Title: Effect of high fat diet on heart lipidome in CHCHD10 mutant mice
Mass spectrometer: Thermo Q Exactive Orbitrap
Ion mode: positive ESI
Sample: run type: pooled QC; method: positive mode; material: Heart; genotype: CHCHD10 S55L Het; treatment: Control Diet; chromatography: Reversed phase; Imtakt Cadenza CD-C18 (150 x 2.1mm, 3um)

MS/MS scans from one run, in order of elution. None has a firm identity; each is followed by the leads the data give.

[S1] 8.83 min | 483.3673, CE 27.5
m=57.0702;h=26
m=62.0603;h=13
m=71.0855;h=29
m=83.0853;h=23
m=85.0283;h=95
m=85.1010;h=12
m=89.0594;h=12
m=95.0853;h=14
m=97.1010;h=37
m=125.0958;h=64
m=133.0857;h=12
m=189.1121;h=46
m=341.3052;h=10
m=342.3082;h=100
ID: Ion formula probably C28H51O6+. (p = 0.56) The spectrum may be mixed.
Peaks:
- 341.3052 C21H41O3+
- 189.1121 C9H17O4+
- 125.0958 C8H13O+
- 97.1010 C7H13+
- 95.0853 C7H11+
- 85.1010 C6H13+
- 85.0283 C4H5O2+
- 83.0853 C6H11+
- 71.0855 C5H11+
- 57.0702 C4H9+

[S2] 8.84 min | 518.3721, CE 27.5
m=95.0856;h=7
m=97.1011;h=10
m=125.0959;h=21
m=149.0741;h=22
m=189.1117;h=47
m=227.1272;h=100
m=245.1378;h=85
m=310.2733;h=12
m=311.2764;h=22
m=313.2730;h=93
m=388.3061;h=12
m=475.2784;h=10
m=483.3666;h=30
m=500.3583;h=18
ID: Small ions: 125.0959 C8H13O+, 97.1011 C7H13+, 95.0856 C7H11+. No confident formula. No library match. The spectrum may be mixed.

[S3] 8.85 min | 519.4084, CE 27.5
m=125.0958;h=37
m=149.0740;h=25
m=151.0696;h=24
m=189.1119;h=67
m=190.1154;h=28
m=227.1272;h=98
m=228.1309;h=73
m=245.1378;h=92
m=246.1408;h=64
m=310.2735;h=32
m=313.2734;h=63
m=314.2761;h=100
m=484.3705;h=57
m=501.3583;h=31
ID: The ion is C28H56NO7+. What was isolated is the M+1 isotope of that ion.

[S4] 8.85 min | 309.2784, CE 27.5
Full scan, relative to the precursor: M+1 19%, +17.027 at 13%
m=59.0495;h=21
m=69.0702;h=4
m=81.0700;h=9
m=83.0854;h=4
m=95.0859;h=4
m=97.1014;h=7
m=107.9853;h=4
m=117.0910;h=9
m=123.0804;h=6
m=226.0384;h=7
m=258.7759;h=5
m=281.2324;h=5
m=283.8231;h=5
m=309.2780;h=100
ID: Ion formula probably C20H37O2+. (p = 0.81).
Peaks:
- 309.2780 C20H37O2+ precursor
- 123.0804 C8H11O+
- 117.0910 C6H13O2+
- 97.1014 C7H13+
- 95.0859 C7H11+
- 83.0854 C6H11+
- 81.0700 C6H9+
- 69.0702 C5H9+
- 59.0495 C3H7O+

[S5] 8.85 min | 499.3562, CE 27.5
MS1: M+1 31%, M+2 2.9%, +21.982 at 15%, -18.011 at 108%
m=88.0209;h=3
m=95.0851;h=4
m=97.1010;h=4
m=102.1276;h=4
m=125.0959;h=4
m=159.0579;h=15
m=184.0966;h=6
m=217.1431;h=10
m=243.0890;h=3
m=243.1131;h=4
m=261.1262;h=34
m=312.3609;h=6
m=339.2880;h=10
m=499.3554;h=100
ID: Ion formula probably C27H51N2O4S+. Another ion of the same compound would help confirm this. (p = 0.68).
Peaks:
- 499.3554 C27H51N2O4S+ precursor
- 339.2880 C21H39O3+
- 312.3609 C21H46N+
- 217.1431 C11H21O4+
- 184.0966 C9H14NO3+
- 159.0579 C6H11N2OS+
- 125.0959 C8H13O+
- 102.1276 C6H16N+
- 97.1010 C7H13+
- 95.0851 C7H11+
- 88.0209 C3H6NS+

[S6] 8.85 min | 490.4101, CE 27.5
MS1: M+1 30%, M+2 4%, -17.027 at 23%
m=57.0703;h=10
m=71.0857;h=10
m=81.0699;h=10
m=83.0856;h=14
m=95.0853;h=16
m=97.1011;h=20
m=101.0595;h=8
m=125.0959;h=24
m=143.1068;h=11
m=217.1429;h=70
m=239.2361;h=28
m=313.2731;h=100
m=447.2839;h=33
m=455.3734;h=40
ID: Ion formula probably C27H56NO6+.
Peaks:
- 455.3734 C27H51O5+ (H2O + NH3 lost)
- 313.2731 C19H37O3+
- 239.2361 C16H31O+
- 217.1429 C11H21O4+
- 143.1068 C8H15O2+
- 125.0959 C8H13O+
- 101.0595 C5H9O2+
- 97.1011 C7H13+
- 95.0853 C7H11+
- 83.0856 C6H11+
- 81.0699 C6H9+
- 71.0857 C5H11+
- 57.0703 C4H9+

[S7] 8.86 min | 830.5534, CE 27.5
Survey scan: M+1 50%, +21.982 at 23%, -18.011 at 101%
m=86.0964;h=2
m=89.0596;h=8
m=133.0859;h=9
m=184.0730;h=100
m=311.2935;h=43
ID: Small ions: 133.0859 C6H13O3+, 89.0596 C4H9O2+. No confident formula. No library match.

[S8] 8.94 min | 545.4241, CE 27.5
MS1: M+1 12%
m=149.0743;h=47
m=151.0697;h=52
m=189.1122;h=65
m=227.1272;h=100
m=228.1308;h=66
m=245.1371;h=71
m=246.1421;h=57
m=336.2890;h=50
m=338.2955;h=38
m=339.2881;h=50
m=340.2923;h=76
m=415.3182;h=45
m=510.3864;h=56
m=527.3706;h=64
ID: Losses from the precursor: H2O + NH3 to 510.3864. No confident formula. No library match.

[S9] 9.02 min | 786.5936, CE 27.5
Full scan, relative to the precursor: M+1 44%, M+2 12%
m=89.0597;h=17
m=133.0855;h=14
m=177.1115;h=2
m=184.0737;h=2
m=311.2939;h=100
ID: [M+NH4]+ of C40H80O13; a weak lead is CCCCCCCCCCCCCCCCCC(=O)OCCOCCOCCOCCOCCOCCOCCOCCOCCOCCOCCO or something close to it. Likely class: Fatty Acyls. (p = 0.67).
Peaks:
- 311.2939 C20H39O2+
- 133.0855 C6H13O3+
- 89.0597 C4H9O2+
Possible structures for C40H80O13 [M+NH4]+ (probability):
- CCCCCCCCCCCCCCCCCC(=O)OCCOCCOCCOCCOCCOCCOCCOCCOCCOCCOCCO 0.67
- not listed 0.33

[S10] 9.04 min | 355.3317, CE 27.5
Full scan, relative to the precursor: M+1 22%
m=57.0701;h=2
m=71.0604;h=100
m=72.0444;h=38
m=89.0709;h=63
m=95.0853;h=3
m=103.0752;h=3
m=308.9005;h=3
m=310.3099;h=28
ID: C21H43N2O2+; most likely C21H42N2O2 as [M+H]+. No structure assigned. (p = 0.79).
Peaks:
- 310.3099 C20H40NO+ (CH3NO lost)
- 89.0709 C3H9N2O+
- 72.0444 C3H6NO+
- 71.0604 C3H7N2+

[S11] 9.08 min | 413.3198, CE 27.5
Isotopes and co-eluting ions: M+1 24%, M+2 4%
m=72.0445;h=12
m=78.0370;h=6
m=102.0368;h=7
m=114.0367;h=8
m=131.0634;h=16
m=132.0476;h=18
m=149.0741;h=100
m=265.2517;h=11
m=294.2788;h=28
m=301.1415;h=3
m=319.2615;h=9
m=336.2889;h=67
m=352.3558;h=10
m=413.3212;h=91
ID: C23H45N2O2S+; most likely C23H44N2O2S as [M+H]+. No structure assigned. (p = 0.89).
Peaks:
- 413.3212 C23H45N2O2S+ precursor
- 336.2889 C21H38NO2+ (C2H7NS lost)
- 319.2615 C21H35O2+ (C2H10N2S lost)
- 294.2788 C19H36NO+
- 265.2517 C18H33O+
- 149.0741 C5H13N2OS+
- 132.0476 C5H10NOS+
- 131.0634 C5H11N2S+
- 114.0367 C5H8NS+
- 102.0368 C4H8NS+
- 78.0370 C2H8NS+
- 72.0445 C3H6NO+
Possible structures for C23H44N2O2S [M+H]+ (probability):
- CCCCCCCCC=CCCCCCCCC(=O)NCCC(=O)NCCS (in silico) 0.18
- not listed 0.82

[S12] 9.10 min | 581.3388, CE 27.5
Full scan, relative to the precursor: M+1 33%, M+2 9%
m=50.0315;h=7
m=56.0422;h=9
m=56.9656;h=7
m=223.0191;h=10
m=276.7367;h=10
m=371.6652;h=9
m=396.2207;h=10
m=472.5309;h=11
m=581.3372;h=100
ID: Ion formula probably C29H54KN2O5S+. Another ion of the same compound would help confirm this.

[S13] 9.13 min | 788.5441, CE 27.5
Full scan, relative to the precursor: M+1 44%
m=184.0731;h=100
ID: Probably PS 36:2, C42H78NO10P, as [M+H]+. (p = 0.82)

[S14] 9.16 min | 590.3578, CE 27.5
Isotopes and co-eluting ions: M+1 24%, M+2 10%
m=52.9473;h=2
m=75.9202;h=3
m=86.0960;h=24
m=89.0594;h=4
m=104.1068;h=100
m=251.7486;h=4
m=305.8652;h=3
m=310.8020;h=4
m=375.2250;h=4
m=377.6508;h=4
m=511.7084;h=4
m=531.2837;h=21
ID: A weak lead: PC O-20:0, C28H58NO7P, [M+K]+. Another ion of the same compound would help confirm this. (p = 0.62).
Peaks:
- 531.2837 C25H49KO7P+ (C3H9N lost)
- 104.1068 C5H14NO+
- 86.0960 C5H12N+

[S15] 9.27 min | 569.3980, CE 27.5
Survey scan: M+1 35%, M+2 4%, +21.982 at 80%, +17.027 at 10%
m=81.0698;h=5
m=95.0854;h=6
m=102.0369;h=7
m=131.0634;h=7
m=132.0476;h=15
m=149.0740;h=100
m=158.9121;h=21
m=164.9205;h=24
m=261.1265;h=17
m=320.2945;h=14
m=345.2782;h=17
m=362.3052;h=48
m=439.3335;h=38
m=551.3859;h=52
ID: Small ions: 95.0854 C7H11+, 81.0698 C6H9+. No confident formula. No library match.

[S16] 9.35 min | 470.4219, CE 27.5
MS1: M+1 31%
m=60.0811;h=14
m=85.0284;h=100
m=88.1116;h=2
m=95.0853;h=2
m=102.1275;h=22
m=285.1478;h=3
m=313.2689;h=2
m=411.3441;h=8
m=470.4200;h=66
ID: Probably CAR 21:0, C28H55NO4, as [M+H]+. (p = 0.82).
Peaks:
- 470.4200 C28H56NO4+ precursor
- 102.1275 C6H16N+
- 85.0284 C4H5O2+
- 60.0811 C3H10N+

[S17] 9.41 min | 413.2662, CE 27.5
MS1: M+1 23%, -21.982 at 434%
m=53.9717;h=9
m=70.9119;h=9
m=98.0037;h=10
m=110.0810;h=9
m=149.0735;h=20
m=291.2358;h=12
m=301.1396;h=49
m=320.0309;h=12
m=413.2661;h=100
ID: Ion formula probably C24H38NaO4+. This scan alone may not settle the call.

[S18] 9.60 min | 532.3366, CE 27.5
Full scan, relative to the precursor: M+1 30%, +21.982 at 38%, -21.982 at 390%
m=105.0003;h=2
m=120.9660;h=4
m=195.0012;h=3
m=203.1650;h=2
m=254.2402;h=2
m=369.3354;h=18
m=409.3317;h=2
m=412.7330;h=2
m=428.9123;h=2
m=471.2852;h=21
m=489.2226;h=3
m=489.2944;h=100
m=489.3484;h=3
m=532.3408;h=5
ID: A weak lead: LPE 20:0, C25H52NO7P, [M+Na]+. (p = 0.66).
Peaks:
- 532.3408 C25H52NNaO7P+ precursor
- 489.2944 C23H47NaO7P+ (C2H5N lost)
- 471.2852 C23H45NaO6P+ (C2H7NO lost)
- 369.3354 C23H45O3+

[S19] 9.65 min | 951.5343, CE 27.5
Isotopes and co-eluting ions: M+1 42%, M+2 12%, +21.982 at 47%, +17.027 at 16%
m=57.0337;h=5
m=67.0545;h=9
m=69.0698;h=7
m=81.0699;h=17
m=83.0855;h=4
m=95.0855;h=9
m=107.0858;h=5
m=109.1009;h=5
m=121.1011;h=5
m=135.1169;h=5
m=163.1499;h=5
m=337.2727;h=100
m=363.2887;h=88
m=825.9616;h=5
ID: Small ions: 109.1009 C8H13+, 107.0858 C8H11+, 95.0855 C7H11+, 81.0699 C6H9+, 69.0698 C5H9+, 67.0545 C5H7+. No confident formula. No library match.

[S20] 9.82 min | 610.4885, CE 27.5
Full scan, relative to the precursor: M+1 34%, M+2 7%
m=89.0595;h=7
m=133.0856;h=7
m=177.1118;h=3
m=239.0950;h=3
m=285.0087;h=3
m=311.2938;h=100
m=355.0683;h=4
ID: C32H68NO9+; most likely C32H64O9 as [M+NH4]+. No structure assigned. Likely class: Fatty Acyls. (p = 0.87).
Peaks:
- 311.2938 C20H39O2+
Possible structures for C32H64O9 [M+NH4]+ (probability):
- CCCCCCCCCCCCCCCCCC(=O)OCCOCCOCCOCCOCCOCCOCCO 0.46
- not listed 0.54

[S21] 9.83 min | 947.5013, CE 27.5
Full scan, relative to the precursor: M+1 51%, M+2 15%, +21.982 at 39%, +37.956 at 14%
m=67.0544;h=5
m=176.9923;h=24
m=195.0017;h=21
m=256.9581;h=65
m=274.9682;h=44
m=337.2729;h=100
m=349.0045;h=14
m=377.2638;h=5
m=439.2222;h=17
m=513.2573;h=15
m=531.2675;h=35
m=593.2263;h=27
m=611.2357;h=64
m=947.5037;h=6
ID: [M+Na]+ of C45H82O15P2; a weak lead is CCCCCC=CCC=CCCCCCCCC(=O)OCC(O)COP(=O)(O)OCC(O)COP(=O)(O)OCC(O)COC(=O)CCCCCCCC=CCC=CCCCCC or something close to it. Likely class: Glycerophospholipids. (p = 0.63).
Peaks:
- 947.5037 C45H82NaO15P2+ precursor
- 531.2675 C24H45NaO9P+
- 337.2729 C21H37O3+
- 274.9682 C3H10NaO9P2+
- 256.9581 C3H8NaO8P2+
- 195.0017 C3H9NaO6P+
- 176.9923 C3H7NaO5P+
- 67.0544 C5H7+
Possible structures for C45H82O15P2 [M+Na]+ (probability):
- CCCCCC=CCC=CCCCCCCCC(=O)OCC(O)COP(=O)(O)OCC(O)COP(=O)(O)OCC(O)COC(=O)CCCCCCCC=CCC=CCCCCC 0.63
- not listed 0.37

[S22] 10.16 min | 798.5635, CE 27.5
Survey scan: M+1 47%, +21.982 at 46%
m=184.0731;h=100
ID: C44H81NO9P+; most likely C44H80NO9P as [M+H]+. No structure assigned. Likely class: Glycerophospholipids. (p = 0.82)

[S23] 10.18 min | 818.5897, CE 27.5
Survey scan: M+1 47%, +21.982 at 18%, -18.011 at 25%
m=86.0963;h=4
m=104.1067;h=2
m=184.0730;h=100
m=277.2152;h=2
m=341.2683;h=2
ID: Probably PC 36:2;O2, C44H84NO10P, as [M+H]+. (p = 0.84).
Peaks:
- 86.0963 C5H12N+

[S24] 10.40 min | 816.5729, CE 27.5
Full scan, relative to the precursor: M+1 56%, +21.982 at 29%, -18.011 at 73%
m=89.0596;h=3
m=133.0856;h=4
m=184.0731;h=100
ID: A weak lead: PC 36:3;O2, C44H82NO10P, [M+H]+. This scan alone may not settle the call. (p = 0.69)

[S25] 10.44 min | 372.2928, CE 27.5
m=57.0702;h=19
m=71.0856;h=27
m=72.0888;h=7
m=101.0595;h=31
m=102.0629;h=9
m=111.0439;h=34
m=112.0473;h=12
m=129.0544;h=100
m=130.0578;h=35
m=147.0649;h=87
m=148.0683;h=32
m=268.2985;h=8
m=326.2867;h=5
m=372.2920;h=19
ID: Ion formula probably C21H42NO2S+. This spectrum alone may not be enough to confirm it. Some main peaks are unassigned, so the spectrum may be mixed. The spectrum may be mixed.

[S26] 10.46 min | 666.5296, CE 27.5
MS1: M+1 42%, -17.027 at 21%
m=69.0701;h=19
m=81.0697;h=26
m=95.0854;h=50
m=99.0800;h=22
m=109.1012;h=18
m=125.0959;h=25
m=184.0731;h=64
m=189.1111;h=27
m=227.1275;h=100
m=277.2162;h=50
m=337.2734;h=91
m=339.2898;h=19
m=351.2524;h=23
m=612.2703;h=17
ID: Small ions: 125.0959 C8H13O+, 109.1012 C8H13+, 99.0800 C6H11O+, 95.0854 C7H11+, 81.0697 C6H9+, 69.0701 C5H9+. No confident formula. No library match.

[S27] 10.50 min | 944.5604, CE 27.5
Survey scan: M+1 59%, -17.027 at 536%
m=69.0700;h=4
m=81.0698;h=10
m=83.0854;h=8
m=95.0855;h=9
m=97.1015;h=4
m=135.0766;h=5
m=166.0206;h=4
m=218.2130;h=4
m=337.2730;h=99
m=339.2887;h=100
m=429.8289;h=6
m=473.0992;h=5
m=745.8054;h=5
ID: Ion formula probably C45H88NO15P2+. Another ion of the same compound would help confirm this. (p = 0.72).
Peaks:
- 339.2887 C21H39O3+
- 337.2730 C21H37O3+
- 97.1015 C7H13+
- 95.0855 C7H11+
- 83.0854 C6H11+
- 81.0698 C6H9+

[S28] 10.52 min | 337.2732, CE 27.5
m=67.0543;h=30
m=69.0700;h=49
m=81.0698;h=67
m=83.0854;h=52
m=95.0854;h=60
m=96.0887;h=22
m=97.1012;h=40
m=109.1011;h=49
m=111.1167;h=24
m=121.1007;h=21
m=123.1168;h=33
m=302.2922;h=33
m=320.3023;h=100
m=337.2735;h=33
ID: Ion formula probably C21H37O3+. (p = 0.82) The spectrum may be mixed.
Peaks:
- 337.2735 C21H37O3+ precursor
- 123.1168 C9H15+
- 121.1007 C9H13+
- 111.1167 C8H15+
- 109.1011 C8H13+
- 97.1012 C7H13+
- 95.0854 C7H11+
- 83.0854 C6H11+
- 81.0698 C6H9+
- 69.0700 C5H9+
- 67.0543 C5H7+

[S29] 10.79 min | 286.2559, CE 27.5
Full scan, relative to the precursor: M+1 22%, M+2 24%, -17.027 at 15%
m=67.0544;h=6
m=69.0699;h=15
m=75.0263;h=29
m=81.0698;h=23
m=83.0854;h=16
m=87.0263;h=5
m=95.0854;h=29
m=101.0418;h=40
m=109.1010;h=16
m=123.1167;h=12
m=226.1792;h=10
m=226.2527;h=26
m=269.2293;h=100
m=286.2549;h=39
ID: C17H36NS+; most likely C17H35NS as [M+H]+. No structure assigned. (p = 0.78).
Peaks:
- 286.2549 C17H36NS+ precursor
- 269.2293 C17H33S+ (NH3 lost)
- 226.2527 C15H32N+ (C2H4S lost)
- 123.1167 C9H15+
- 109.1010 C8H13+
- 101.0418 C5H9S+
- 95.0854 C7H11+
- 87.0263 C4H7S+
- 83.0854 C6H11+
- 81.0698 C6H9+
- 75.0263 C3H7S+
- 69.0699 C5H9+
- 67.0544 C5H7+
Possible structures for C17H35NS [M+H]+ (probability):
- CCCCCCCCCCCCCCC1NCCS1 (in silico) 0.17
- 2-tridecylthiomorpholine, CCCCCCCCCCCCCC1CNCCS1 0.05
- not listed 0.78
